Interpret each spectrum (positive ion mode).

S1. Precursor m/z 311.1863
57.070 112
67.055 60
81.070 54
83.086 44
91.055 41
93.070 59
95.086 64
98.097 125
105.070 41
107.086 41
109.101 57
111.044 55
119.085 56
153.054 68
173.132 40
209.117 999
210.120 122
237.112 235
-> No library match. No confident formula. By mass alone: 119.085 C9H11+, 111.044 C6H7O2+, 109.101 C8H13+, 98.097 C6H12N+, 95.086 C7H11+, 93.070 C7H9+, 81.070 C6H9+, 67.055 C5H7+, 57.070 C4H9+. Retention 269 s.

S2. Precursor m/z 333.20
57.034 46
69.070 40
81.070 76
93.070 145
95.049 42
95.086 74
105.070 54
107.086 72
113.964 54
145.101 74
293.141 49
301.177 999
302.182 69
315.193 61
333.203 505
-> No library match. No confident formula. By mass alone: 107.086 C8H11+, 105.070 C8H9+, 95.086 C7H11+, 93.070 C7H9+, 81.070 C6H9+. Retention 271 s.

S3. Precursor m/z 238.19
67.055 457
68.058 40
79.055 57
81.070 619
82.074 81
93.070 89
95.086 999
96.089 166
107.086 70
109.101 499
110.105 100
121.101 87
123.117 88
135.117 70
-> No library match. No confident formula. By mass alone: 123.117 C9H15+, 109.101 C8H13+, 107.086 C8H11+, 95.086 C7H11+, 93.070 C7H9+, 81.070 C6H9+, 79.055 C6H7+, 67.055 C5H7+. Retention 271 s.

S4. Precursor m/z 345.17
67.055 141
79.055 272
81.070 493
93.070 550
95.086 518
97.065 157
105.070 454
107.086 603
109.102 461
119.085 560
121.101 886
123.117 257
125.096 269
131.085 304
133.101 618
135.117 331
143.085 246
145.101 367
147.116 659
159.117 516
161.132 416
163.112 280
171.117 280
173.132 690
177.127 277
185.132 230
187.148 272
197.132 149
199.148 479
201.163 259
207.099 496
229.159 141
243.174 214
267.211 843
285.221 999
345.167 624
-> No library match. No confident formula. By mass alone: 173.132 C13H17+, 171.117 C13H15+, 161.132 C12H17+, 159.117 C12H15+, 143.085 C11H11+, 131.085 C10H11+, 123.117 C9H15+, 119.085 C9H11+, 109.102 C8H13+, 107.086 C8H11+, 105.070 C8H9+, 97.065 C6H9O+, 95.086 C7H11+, 93.070 C7H9+, 81.070 C6H9+, 79.055 C6H7+, 67.055 C5H7+. Retention 273 s.

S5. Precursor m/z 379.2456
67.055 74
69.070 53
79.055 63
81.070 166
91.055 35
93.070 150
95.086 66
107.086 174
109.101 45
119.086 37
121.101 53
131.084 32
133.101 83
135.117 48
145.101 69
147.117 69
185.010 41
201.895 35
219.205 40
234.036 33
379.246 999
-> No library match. No confident formula. By mass alone: 119.086 C9H11+, 109.101 C8H13+, 107.086 C8H11+, 95.086 C7H11+, 93.070 C7H9+, 91.055 C7H7+, 81.070 C6H9+, 79.055 C6H7+, 69.070 C5H9+, 67.055 C5H7+. Possible markers: 91.055 (benzyl or tropylium). Retention 274 s.

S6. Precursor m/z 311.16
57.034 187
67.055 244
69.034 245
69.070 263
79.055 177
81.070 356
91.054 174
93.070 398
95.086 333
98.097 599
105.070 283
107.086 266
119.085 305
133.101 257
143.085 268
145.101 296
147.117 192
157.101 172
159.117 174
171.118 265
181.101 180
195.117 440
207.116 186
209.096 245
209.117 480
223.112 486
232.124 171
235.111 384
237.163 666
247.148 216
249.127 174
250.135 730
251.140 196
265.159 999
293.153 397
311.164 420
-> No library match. No confident formula. By mass alone: 171.118 C13H15+, 159.117 C12H15+, 157.101 C12H13+, 143.085 C11H11+, 119.085 C9H11+, 107.086 C8H11+, 105.070 C8H9+, 98.097 C6H12N+, 95.086 C7H11+, 93.070 C7H9+, 91.054 C7H7+, 81.070 C6H9+, 79.055 C6H7+, 69.070 C5H9+, 69.034 C4H5O+, 67.055 C5H7+, 57.034 C3H5O+. Possible markers: 91.054 (benzyl or tropylium). Retention 278 s.

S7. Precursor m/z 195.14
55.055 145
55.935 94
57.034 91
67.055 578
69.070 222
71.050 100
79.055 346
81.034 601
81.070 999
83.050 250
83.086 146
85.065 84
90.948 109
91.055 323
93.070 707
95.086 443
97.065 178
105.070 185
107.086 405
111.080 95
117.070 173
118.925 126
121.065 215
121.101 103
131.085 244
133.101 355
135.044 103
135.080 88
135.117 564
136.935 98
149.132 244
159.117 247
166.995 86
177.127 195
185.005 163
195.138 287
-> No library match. No confident formula. By mass alone: 121.065 C8H9O+, 107.086 C8H11+, 105.070 C8H9+, 97.065 C6H9O+, 95.086 C7H11+, 93.070 C7H9+, 91.055 C7H7+, 85.065 C5H9O+, 83.086 C6H11+, 83.050 C5H7O+, 81.070 C6H9+, 81.034 C5H5O+, 79.055 C6H7+, 71.050 C4H7O+, 69.070 C5H9+, 67.055 C5H7+, 57.034 C3H5O+, 55.055 C4H7+. Possible markers: 91.055 (benzyl or tropylium). Retention 283 s.

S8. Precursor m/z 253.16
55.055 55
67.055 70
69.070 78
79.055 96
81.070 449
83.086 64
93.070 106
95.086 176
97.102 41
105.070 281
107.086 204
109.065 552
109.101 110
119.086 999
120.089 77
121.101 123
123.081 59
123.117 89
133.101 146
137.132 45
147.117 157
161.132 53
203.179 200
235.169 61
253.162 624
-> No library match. No confident formula. By mass alone: 161.132 C12H17+, 123.117 C9H15+, 123.081 C8H11O+, 119.086 C9H11+, 109.101 C8H13+, 109.065 C7H9O+, 107.086 C8H11+, 105.070 C8H9+, 95.086 C7H11+, 93.070 C7H9+, 83.086 C6H11+, 81.070 C6H9+, 79.055 C6H7+, 69.070 C5H9+, 67.055 C5H7+, 55.055 C4H7+. Retention 285 s.

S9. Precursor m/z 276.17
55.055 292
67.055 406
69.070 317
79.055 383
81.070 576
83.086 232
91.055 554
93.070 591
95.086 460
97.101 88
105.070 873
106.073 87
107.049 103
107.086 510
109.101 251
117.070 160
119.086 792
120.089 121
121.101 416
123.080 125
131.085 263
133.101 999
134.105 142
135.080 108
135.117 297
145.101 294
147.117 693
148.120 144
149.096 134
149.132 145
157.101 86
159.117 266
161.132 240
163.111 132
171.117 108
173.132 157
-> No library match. No confident formula. By mass alone: 173.132 C13H17+, 171.117 C13H15+, 161.132 C12H17+, 159.117 C12H15+, 157.101 C12H13+, 149.132 C11H17+, 131.085 C10H11+, 119.086 C9H11+, 117.070 C9H9+, 109.101 C8H13+, 107.086 C8H11+, 107.049 C7H7O+, 105.070 C8H9+, 97.101 C7H13+, 95.086 C7H11+, 93.070 C7H9+, 91.055 C7H7+, 83.086 C6H11+, 81.070 C6H9+, 79.055 C6H7+, 69.070 C5H9+, 67.055 C5H7+, 55.055 C4H7+. Possible markers: 91.055 (benzyl or tropylium). Retention 285 s.

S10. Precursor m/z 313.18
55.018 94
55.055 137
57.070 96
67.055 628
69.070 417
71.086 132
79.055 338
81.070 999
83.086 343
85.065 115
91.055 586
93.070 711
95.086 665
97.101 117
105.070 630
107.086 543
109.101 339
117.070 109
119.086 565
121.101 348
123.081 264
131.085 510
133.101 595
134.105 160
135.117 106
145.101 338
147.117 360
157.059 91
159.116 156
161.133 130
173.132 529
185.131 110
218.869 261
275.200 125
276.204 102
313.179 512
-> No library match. No confident formula. By mass alone: 173.132 C13H17+, 161.133 C12H17+, 131.085 C10H11+, 123.081 C8H11O+, 119.086 C9H11+, 117.070 C9H9+, 109.101 C8H13+, 107.086 C8H11+, 105.070 C8H9+, 97.101 C7H13+, 95.086 C7H11+, 93.070 C7H9+, 91.055 C7H7+, 85.065 C5H9O+, 83.086 C6H11+, 81.070 C6H9+, 79.055 C6H7+, 71.086 C5H11+, 69.070 C5H9+, 67.055 C5H7+, 57.070 C4H9+, 55.055 C4H7+, 55.018 C3H3O+. Possible markers: 91.055 (benzyl or tropylium). Retention 288 s.

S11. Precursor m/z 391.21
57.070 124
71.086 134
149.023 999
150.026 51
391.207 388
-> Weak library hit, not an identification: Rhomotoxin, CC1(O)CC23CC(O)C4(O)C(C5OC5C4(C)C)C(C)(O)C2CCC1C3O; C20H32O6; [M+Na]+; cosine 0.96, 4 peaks. No confident formula. By mass alone: 71.086 C5H11+, 57.070 C4H9+. Retention 289 s.

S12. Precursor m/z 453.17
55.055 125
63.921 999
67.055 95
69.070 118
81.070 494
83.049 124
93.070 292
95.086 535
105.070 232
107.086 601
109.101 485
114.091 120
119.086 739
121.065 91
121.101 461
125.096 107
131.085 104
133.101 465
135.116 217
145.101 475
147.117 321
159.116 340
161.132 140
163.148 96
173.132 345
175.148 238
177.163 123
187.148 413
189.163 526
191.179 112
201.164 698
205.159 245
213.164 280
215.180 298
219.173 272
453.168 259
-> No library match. No confident formula. By mass alone: 173.132 C13H17+, 163.148 C12H19+, 161.132 C12H17+, 159.116 C12H15+, 131.085 C10H11+, 125.096 C8H13O+, 121.065 C8H9O+, 119.086 C9H11+, 109.101 C8H13+, 107.086 C8H11+, 105.070 C8H9+, 95.086 C7H11+, 93.070 C7H9+, 83.049 C5H7O+, 81.070 C6H9+, 69.070 C5H9+, 67.055 C5H7+, 55.055 C4H7+. Retention 290 s.

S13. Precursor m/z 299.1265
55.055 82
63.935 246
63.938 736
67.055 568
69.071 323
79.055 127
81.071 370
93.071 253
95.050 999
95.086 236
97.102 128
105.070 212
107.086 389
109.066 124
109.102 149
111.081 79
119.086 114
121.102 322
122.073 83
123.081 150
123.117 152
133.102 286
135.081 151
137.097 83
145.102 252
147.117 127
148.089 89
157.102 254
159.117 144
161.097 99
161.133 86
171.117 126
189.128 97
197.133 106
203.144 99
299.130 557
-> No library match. No confident formula. By mass alone: 171.117 C13H15+, 161.133 C12H17+, 159.117 C12H15+, 137.097 C9H13O+, 135.081 C9H11O+, 123.117 C9H15+, 123.081 C8H11O+, 119.086 C9H11+, 111.081 C7H11O+, 109.102 C8H13+, 109.066 C7H9O+, 107.086 C8H11+, 105.070 C8H9+, 97.102 C7H13+, 95.086 C7H11+, 95.050 C6H7O+, 93.071 C7H9+, 81.071 C6H9+, 79.055 C6H7+, 69.071 C5H9+, 67.055 C5H7+. Retention 295 s.

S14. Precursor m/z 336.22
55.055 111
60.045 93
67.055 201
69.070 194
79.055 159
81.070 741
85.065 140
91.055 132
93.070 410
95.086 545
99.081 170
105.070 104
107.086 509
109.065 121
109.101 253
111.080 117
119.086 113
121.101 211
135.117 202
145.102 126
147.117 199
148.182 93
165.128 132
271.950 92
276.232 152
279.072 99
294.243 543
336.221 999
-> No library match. No confident formula. By mass alone: 119.086 C9H11+, 109.101 C8H13+, 109.065 C7H9O+, 107.086 C8H11+, 105.070 C8H9+, 99.081 C6H11O+, 95.086 C7H11+, 93.070 C7H9+, 91.055 C7H7+, 85.065 C5H9O+, 81.070 C6H9+, 79.055 C6H7+, 69.070 C5H9+, 67.055 C5H7+, 60.045 C2H6NO+, 55.055 C4H7+. Possible markers: 91.055 (benzyl or tropylium). Retention 302 s.

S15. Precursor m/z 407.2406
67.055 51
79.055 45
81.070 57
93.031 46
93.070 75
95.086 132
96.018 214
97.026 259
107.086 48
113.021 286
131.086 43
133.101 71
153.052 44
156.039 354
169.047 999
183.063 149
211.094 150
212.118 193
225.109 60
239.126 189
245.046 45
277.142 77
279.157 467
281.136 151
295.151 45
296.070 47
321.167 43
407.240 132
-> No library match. No confident formula. By mass alone: 95.086 C7H11+, 93.070 C7H9+, 81.070 C6H9+, 67.055 C5H7+. Retention 302 s.

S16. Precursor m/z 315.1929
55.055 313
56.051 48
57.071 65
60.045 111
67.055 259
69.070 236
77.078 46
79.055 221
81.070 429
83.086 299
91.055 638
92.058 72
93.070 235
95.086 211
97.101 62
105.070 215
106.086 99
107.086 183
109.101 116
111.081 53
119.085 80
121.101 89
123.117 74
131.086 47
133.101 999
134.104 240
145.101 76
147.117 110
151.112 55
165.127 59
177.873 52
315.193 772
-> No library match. No confident formula. By mass alone: 151.112 C10H15O+, 123.117 C9H15+, 119.085 C9H11+, 111.081 C7H11O+, 109.101 C8H13+, 107.086 C8H11+, 106.086 C4H12NO2+, 105.070 C8H9+, 97.101 C7H13+, 95.086 C7H11+, 93.070 C7H9+, 91.055 C7H7+, 83.086 C6H11+, 81.070 C6H9+, 79.055 C6H7+, 69.070 C5H9+, 67.055 C5H7+, 60.045 C2H6NO+, 57.071 C4H9+, 55.055 C4H7+. Possible markers: 91.055 (benzyl or tropylium). Retention 307 s.

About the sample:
Source: Euphorbiaceae
Acquired on: Q-Exactive Plus
Preparation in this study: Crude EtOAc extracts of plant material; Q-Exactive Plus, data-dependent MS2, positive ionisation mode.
Setting: New Caledonia
Material: plant crude extract
Method: Q-Exactive Plus, ddMS2, positive mode
Extract: ethyl acetate
Title: New Caledonian Euphorbiaceae part1
Repository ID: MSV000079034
